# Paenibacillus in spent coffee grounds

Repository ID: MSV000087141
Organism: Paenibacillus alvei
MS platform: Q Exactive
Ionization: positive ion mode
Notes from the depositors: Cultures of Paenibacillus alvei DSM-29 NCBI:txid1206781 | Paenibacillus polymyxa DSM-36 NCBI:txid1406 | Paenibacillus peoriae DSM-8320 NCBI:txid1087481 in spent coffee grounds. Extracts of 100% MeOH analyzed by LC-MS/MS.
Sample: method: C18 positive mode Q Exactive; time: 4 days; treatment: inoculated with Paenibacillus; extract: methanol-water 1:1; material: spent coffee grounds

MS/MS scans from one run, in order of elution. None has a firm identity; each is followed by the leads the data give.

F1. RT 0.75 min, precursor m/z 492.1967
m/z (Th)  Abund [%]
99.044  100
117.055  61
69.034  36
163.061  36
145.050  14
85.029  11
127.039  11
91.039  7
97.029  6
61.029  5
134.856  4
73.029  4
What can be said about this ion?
By mass alone: 163.061 C6H11O5+, 145.050 C6H9O4+, 127.039 C6H7O3+, 117.055 C5H9O3+, 99.044 C5H7O2+, 97.029 C5H5O2+, 91.039 C3H7O3+, 85.029 C4H5O2+, 69.034 C4H5O+. Commonly read as 163.061 (hexose oxonium), though other structures fit. No confident formula. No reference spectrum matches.

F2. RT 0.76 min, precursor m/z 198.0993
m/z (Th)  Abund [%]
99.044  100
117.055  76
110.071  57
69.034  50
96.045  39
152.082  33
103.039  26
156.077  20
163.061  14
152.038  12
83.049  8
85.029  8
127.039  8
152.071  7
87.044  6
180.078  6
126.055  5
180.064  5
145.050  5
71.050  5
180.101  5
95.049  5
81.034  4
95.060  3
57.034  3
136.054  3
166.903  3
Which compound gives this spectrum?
By mass alone: 156.077 C6H10N3O2+, 152.082 C7H10N3O+, 152.071 C8H10NO2+, 127.039 C6H7O3+, 126.055 C6H8NO2+, 110.071 C5H8N3+. Commonly read as 110.071 (histidine immonium), though other structures fit. No confident formula. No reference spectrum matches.

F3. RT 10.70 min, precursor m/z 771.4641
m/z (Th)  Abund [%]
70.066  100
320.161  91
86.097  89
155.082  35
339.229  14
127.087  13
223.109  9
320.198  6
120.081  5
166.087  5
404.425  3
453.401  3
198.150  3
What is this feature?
By mass alone: 155.082 C7H11N2O2+, 127.087 C6H11N2O+, 120.081 C8H10N+, 86.097 C5H12N+, 70.066 C4H8N+. Commonly read as 86.097 (leucine or isoleucine immonium), 70.066 (proline immonium), though other structures fit. No confident formula. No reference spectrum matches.

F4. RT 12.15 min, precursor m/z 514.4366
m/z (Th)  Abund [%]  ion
160.076  100  C10H10NO+
469.380  17  C30H49N2O2+
177.103  10  C10H13N2O+
452.351  3
Identity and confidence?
Tentatively the lipid FA 22:1 amide of serotonin (C32H52N2O2, [M+NH4]+). Confidence 0.64.

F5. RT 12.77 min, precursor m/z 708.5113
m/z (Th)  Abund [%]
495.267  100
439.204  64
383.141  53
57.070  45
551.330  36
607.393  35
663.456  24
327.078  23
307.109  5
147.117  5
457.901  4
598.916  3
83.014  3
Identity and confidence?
By mass alone: 147.117 C11H15+, 57.070 C4H9+. No confident formula. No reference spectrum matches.
